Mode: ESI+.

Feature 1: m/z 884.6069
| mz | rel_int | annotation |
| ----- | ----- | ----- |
| 337.2755 | 1.000 | C21H37O3+ |
| 884.6065 | 0.945 | C46H87NNaO13+ precursor |
| 338.2752 | 0.366 |  |
| 283.0204 | 0.261 |  |
| 184.0738 | 0.134 |  |
| 738.5489 | 0.130 | C40H77NNaO9+ |
| 739.5571 | 0.083 | C39H79O12+ |
| 339.2854 | 0.081 |  |
| 364.2611 | 0.070 |  |
| 740.5625 | 0.061 |  |
Call: Probably Hex2Cer 34:1;O2, C46H87NO13, as [M+Na]+. This ion alone may not settle the call. Estimated probability 0.75. RT = 608 s

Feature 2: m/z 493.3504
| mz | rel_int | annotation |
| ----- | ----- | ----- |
| 493.3498 | 1.000 | C27H50NaO6+ precursor |
| 383.3153 | 0.376 | C23H43O4+ |
| 271.1896 | 0.236 |  |
| 327.2532 | 0.190 | C19H35O4+ |
| 299.2229 | 0.140 | C17H31O4+ |
| 155.1435 | 0.116 | C10H19O+ |
| 405.3006 | 0.113 | C25H41O4+ |
| 293.1735 | 0.111 | C15H26NaO4+ |
| 384.3202 | 0.098 |  |
| 127.1115 | 0.078 | C8H15O+ |
Call: C27H50NaO6+; most likely C27H50O6 as [M+Na]+. No structure assigned. Estimated probability 0.96. RT = 627 s

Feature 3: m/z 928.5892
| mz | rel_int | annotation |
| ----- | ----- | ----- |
| 385.2746 | 1.000 | C25H37O3+ |
| 386.2794 | 0.255 |  |
| 526.2949 | 0.115 | C27H45NO7P+ |
| 364.2622 | 0.083 |  |
| 184.0725 | 0.061 |  |
| 387.2860 | 0.060 |  |
| 361.2720 | 0.036 |  |
| 749.5233 | 0.028 |  |
| 748.5258 | 0.027 |  |
| 365.2604 | 0.023 |  |
Call: Tentative composition C47H88NNaO13P+. This ion alone may not settle the call. Estimated probability 0.69. RT = 592 s

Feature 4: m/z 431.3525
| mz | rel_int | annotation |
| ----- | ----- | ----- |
| 165.0909 | 1.000 | C10H13O2+ |
| 167.0704 | 0.886 | C9H11O3+ |
| 151.0761 | 0.422 | C9H11O2+ |
| 165.0551 | 0.232 | C9H9O3+ |
| 177.0919 | 0.198 | C11H13O2+ |
| 207.1038 | 0.187 |  |
| 191.1075 | 0.181 | C12H15O2+ |
| 163.1138 | 0.164 |  |
| 137.0595 | 0.161 | C8H9O2+ |
| 149.0962 | 0.152 | C10H13O+ |
Call: Tentative composition C28H47O3+. Estimated probability 0.72. RT = 645 s.
Ranked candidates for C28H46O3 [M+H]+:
CC1=C(C)C2=C(CCC(C)(CCCC(C)CCCC(C)CCCC(C)C)O2)C(=O)C1=O 11%
CC(=CCC1=C(O)C(C)=C(C)C(=O)C1=O)CCCC(C)CCCC(C)CCCC(C)C 6%
Cc1c(O)cc2c(c1C)OC(C)(CCCC(C)CCCC(C)CCCC(C)C)CC2=O 5%
Cc1c(O)cc2c(c1C=O)OC(C)(CCCC(C)CCCC(C)CCCC(C)C)CC2 3%
none of these 75%

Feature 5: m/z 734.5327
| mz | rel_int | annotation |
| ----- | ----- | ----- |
| 575.5027 | 1.000 | C37H67O4+ |
| 576.5079 | 0.467 |  |
| 577.5112 | 0.102 |  |
| 95.0852 | 0.057 | C7H11+ |
| 184.0737 | 0.043 | C5H15NO4P+ |
| 263.2361 | 0.042 |  |
| 306.2810 | 0.040 |  |
| 591.4946 | 0.037 |  |
| 239.2357 | 0.033 |  |
| 245.2276 | 0.032 |  |
Call: Tentative composition C39H77NO9P+. Estimated probability 0.59. RT = 593 s

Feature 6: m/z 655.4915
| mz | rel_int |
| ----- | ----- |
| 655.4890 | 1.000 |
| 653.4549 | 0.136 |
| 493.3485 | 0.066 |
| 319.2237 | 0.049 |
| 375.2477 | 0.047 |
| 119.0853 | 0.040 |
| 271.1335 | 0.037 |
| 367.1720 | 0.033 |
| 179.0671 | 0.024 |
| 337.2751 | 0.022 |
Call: Tentative composition C39H68NaO6+. A better scan would help confirm this. RT = 630 s

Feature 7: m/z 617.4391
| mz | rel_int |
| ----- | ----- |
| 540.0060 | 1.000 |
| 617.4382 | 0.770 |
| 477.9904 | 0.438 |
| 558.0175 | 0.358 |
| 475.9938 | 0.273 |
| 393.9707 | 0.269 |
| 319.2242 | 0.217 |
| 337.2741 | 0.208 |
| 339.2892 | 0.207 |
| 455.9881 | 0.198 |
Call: Tentative composition C35H62NaO7+. Some main peaks are unassigned, so the spectrum may be mixed. RT = 640 s

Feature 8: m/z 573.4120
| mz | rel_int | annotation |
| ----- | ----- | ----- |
| 573.4143 | 1.000 | C33H58NaO6+ precursor |
| 271.1909 | 0.185 | C15H27O4+ |
| 463.3816 | 0.164 |  |
| 485.3605 | 0.125 | C29H50NaO4+ |
| 272.1948 | 0.107 |  |
| 109.1006 | 0.099 | C8H13+ |
| 571.4846 | 0.097 |  |
| 277.2145 | 0.093 | C16H30NaO2+ |
| 293.1680 | 0.091 |  |
| 407.3170 | 0.089 | C25H43O4+ |
Call: Tentative composition C33H58NaO6+. RT = 662 s

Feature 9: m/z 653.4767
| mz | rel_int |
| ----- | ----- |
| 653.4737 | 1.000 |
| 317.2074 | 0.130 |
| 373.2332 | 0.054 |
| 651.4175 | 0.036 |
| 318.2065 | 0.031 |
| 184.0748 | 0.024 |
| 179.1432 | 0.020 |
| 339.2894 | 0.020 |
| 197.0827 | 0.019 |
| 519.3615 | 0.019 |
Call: The ion is C39H66NaO6+. This ion alone may not settle the call. RT = 636 s

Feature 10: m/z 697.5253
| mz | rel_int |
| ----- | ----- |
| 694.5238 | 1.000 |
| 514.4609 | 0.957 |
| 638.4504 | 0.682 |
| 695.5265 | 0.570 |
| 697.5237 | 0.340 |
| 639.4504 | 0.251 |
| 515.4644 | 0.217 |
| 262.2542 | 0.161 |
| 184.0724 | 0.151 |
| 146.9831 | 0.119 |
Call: The ion is C37H75N2NaO6P+. RT = 595 s

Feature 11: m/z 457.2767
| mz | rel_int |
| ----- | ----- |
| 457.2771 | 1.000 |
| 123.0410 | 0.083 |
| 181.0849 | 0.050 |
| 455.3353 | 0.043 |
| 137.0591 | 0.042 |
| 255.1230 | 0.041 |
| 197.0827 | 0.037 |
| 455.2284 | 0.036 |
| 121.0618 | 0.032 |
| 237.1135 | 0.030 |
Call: Tentative composition C22H42NaO8+. A better scan would help confirm this. RT = 660 s

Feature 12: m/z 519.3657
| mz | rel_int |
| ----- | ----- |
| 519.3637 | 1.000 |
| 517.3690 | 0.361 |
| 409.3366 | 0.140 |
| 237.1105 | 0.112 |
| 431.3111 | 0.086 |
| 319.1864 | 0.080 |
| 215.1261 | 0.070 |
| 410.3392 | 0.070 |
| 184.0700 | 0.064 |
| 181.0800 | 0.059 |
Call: Tentative composition C29H52NaO6+. RT = 634 s

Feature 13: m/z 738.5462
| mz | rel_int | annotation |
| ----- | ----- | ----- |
| 738.5488 | 1.000 | C40H77NNaO9+ precursor |
| 597.4876 | 0.425 |  |
| 598.4905 | 0.200 |  |
| 599.4952 | 0.041 |  |
| 601.5180 | 0.021 |  |
| 121.1010 | 0.018 | C9H13+ |
| 263.2373 | 0.017 | C18H31O+ |
| 335.2577 | 0.017 |  |
| 95.0862 | 0.016 |  |
| 736.5333 | 0.015 |  |
Call: Tentative composition C40H77NNaO9+. This ion alone may not settle the call. Estimated probability 0.79. RT = 609 s

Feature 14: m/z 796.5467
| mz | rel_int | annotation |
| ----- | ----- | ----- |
| 184.0732 | 1.000 |  |
| 613.4795 | 0.165 |  |
| 337.2738 | 0.111 | C21H37O3+ |
| 614.4872 | 0.099 | C33H70NNaO5P+ |
| 796.5450 | 0.097 | C42H80NNaO9P+ precursor |
| 351.2545 | 0.072 | C21H35O4+ |
| 277.2174 | 0.065 | C18H29O2+ |
| 185.0779 | 0.062 |  |
| 737.4722 | 0.061 | C39H71NaO9P+ |
| 611.4645 | 0.060 |  |
Call: Tentative composition C42H80NNaO9P+. Estimated probability 0.64. RT = 589 s

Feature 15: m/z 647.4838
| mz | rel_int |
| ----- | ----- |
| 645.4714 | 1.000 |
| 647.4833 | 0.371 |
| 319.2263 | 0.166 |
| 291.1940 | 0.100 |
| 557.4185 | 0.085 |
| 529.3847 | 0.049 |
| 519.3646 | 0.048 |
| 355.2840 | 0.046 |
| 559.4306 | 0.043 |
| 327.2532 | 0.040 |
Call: Tentative composition C37H68NaO7+. A better scan would help confirm this. RT = 664 s

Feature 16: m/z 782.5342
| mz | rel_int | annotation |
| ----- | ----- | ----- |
| 184.0736 | 1.000 | C5H15NO4P+ |
| 641.5128 | 0.214 |  |
| 337.2740 | 0.195 | C21H37O3+ |
| 341.3040 | 0.093 |  |
| 625.5197 | 0.076 |  |
| 642.5173 | 0.068 |  |
| 338.2779 | 0.062 |  |
| 617.5093 | 0.044 |  |
| 639.5002 | 0.044 | C41H67O5+ |
| 599.5042 | 0.043 | C39H67O4+ |
Call: Tentative composition C43H77NO9P+. Likely class: Glycerophospholipids. Estimated probability 0.74. RT = 615 s

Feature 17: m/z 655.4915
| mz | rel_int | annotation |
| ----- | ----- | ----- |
| 655.4898 | 1.000 | C39H68NaO6+ precursor |
| 319.2242 | 0.097 | C18H32NaO3+ |
| 317.2099 | 0.091 | C18H30NaO3+ |
| 521.3792 | 0.076 |  |
| 375.2504 | 0.058 | C21H36NaO4+ |
| 373.2354 | 0.033 | C21H34NaO4+ |
| 522.3800 | 0.032 |  |
| 351.2585 | 0.029 |  |
| 181.0871 | 0.027 | C10H13O3+ |
| 355.2813 | 0.023 | C19H40NaO4+ |
Call: C39H68NaO6+; most likely C39H68O6 as [M+Na]+. No structure assigned. A better scan would help confirm this. Estimated probability 0.70. RT = 655 s

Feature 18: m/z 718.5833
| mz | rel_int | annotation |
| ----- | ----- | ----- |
| 538.5193 | 1.000 | C34H68NO3+ |
| 539.5220 | 0.446 |  |
| 556.5297 | 0.312 | C34H70NO4+ |
| 284.2965 | 0.254 |  |
| 266.2861 | 0.176 |  |
| 272.2607 | 0.154 |  |
| 574.4935 | 0.148 |  |
| 557.5284 | 0.103 | C38H69O2+ |
| 285.2980 | 0.066 |  |
| 540.5195 | 0.064 |  |
Call: Probably HexCer 34:0;O3, C40H79NO9, as [M+H]+. Estimated probability 0.74. RT = 632 s

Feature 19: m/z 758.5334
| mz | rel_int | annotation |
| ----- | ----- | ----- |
| 184.0735 | 1.000 | C5H15NO4P+ |
| 617.5138 | 0.331 | C39H69O5+ |
| 618.5173 | 0.122 |  |
| 601.5212 | 0.079 | C39H69O4+ |
| 602.5237 | 0.054 |  |
| 279.2313 | 0.048 |  |
| 251.2401 | 0.047 |  |
| 619.4731 | 0.044 |  |
| 183.1393 | 0.043 |  |
| 185.0745 | 0.041 |  |
Call: Tentative composition C41H77NO9P+. Likely class: Glycerophospholipids. Estimated probability 0.86. RT = 605 s

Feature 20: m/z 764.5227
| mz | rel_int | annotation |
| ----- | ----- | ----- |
| 623.5032 | 1.000 |  |
| 624.5039 | 0.518 |  |
| 337.2740 | 0.301 | C21H37O3+ |
| 184.0740 | 0.199 | C5H15NO4P+ |
| 625.5110 | 0.140 |  |
| 621.4902 | 0.066 | C41H65O4+ |
| 338.2765 | 0.064 |  |
| 203.1797 | 0.058 | C15H23+ |
| 263.2352 | 0.057 |  |
| 109.1024 | 0.055 |  |
Call: The ion is C43H75NO8P+. Likely class: Glycerophospholipids. Estimated probability 1.00. RT = 633 s

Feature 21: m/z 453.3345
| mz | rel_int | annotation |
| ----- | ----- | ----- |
| 187.0366 | 1.000 | C9H8NaO3+ |
| 188.0402 | 0.117 |  |
| 453.3341 | 0.109 | C28H46NaO3+ precursor |
| 205.0482 | 0.033 |  |
Call: Tentative composition C28H46NaO3+. Estimated probability 0.58. RT = 645 s.
Ranked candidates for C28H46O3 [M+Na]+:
Cc1c(O)cc2c(c1C=O)OC(C)(CCCC(C)CCCC(C)CCCC(C)C)CC2 11%
Cc1cc(O)c(C=O)c2c1OC(C)(CCCC(C)CCCC(C)CCCC(C)C)CC2 10%
CC(=O)c1c(O)ccc2c1OC(C)(CCCC(C)CCCC(C)CCCC(C)C)CC2 6%
CC(=O)c1cc2c(cc1O)OC(C)(CCCC(C)CCCC(C)CCCC(C)C)CC2 4%
none of these 69%

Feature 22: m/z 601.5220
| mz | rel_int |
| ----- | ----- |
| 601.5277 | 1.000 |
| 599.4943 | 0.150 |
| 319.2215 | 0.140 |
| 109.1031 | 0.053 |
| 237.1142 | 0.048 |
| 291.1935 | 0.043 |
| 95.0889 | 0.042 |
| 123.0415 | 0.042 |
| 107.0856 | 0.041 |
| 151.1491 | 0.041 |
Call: Small ions: 107.0856 C8H11+. RT = 642 s

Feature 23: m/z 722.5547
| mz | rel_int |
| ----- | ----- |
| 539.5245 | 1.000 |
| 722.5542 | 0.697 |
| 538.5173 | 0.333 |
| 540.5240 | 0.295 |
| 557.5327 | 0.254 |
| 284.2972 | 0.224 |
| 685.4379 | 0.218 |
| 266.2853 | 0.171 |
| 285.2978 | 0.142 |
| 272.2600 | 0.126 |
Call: Tentative composition C40H77NNaO8+. A better scan would help confirm this. RT = 631 s

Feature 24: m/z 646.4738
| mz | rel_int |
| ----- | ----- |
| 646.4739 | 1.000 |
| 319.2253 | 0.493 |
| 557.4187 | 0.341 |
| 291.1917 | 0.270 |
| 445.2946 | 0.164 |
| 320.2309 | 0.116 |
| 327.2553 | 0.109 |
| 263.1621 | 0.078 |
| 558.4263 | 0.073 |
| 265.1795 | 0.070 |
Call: Unassigned. RT = 665 s

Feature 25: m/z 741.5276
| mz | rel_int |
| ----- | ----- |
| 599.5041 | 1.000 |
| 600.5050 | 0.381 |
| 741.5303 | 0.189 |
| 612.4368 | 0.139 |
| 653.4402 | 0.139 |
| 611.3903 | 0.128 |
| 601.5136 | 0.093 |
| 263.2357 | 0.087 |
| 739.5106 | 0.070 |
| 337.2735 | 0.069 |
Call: Tentative composition C41H75NO8P+. Likely class: Glycerophospholipids. What was isolated is the M+1 isotope of that ion. Estimated probability 0.86. RT = 667 s

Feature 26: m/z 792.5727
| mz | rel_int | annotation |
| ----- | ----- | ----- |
| 184.0735 | 1.000 | C5H15NO4P+ |
| 519.2936 | 0.430 |  |
| 335.2590 | 0.119 | C21H35O3+ |
| 792.5736 | 0.072 | C42H83NO10P+ precursor |
| 520.2975 | 0.053 |  |
| 185.0771 | 0.048 |  |
| 336.2627 | 0.023 |  |
| 261.2216 | 0.021 |  |
| 758.5735 | 0.019 |  |
| 124.9994 | 0.017 |  |
Call: Probably PC 34:1;O2, C42H82NO10P, as [M+H]+. A better scan would help confirm this. Estimated probability 0.72. RT = 613 s

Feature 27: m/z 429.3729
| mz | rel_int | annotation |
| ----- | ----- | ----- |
| 165.0915 | 1.000 | C10H13O2+ |
| 167.0706 | 0.428 |  |
| 205.1222 | 0.252 | C13H17O2+ |
| 151.0756 | 0.239 | C9H11O2+ |
| 191.1081 | 0.206 |  |
| 177.0929 | 0.147 |  |
| 149.0970 | 0.143 | C10H13O+ |
| 163.1122 | 0.141 | C11H15O+ |
| 175.1112 | 0.132 | C12H15O+ |
| 429.3714 | 0.116 | C29H49O2+ precursor |
Call: Tentative composition C29H49O2+. Estimated probability 0.58. RT = 647 s.
Ranked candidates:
Cc1c(C)c2c(c(C)c1O)C=CC(C)(CCCC(C)CCCC(C)CCCC(C)C)O2 as [M+H]+ 30%
Tocopherylquinone, CC1=C(C)C(=O)C(CCC(C)(O)CCCC(C)CCCC(C)CCCC(C)C)=C(C)C1=O as [M+H-H2O]+ 7%
none of these 63%

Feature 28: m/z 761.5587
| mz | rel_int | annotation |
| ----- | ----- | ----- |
| 184.0736 | 1.000 | C5H15NO4P+ |
| 617.5153 | 0.160 |  |
| 601.5205 | 0.091 |  |
| 621.4787 | 0.067 |  |
| 623.4999 | 0.067 |  |
| 618.5190 | 0.064 |  |
| 759.5460 | 0.049 |  |
| 179.1442 | 0.048 | C12H19O+ |
| 351.2537 | 0.046 |  |
| 341.3068 | 0.045 | C21H41O3+ |
Call: Tentative composition C44H78N2O6P+. Estimated probability 0.65. RT = 620 s

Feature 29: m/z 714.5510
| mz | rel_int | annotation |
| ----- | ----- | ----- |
| 262.2534 | 1.000 | C18H32N+ |
| 516.4781 | 0.240 | C34H62NO2+ |
| 263.2565 | 0.218 |  |
| 534.4880 | 0.172 | C34H64NO3+ |
| 280.2642 | 0.115 | C18H34NO+ |
| 517.4821 | 0.101 |  |
| 250.2531 | 0.101 | C17H32N+ |
| 535.4919 | 0.071 |  |
| 696.5397 | 0.069 | C40H74NO8+ |
| 518.4921 | 0.062 |  |
Call: Tentatively the lipid HexCer 34:2;O3 (C40H75NO9, [M+H]+). Estimated probability 0.53. RT = 596 s

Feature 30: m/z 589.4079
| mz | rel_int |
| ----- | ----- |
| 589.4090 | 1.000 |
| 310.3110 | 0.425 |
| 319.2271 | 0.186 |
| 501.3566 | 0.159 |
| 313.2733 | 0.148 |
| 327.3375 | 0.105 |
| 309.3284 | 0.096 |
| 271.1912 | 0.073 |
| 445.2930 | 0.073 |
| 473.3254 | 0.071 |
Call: No confident match or formula. RT = 614 s

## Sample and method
Source given for the study: food metagenome
Mass spectrometer: maXis
Preparation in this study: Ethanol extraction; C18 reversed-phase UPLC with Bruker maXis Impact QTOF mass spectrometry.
Method: C18 RP-UPLC, Bruker maXis Impact QTOF
Material: food
Extract: ethanol
Title: ONR - Human Diet - QTOF
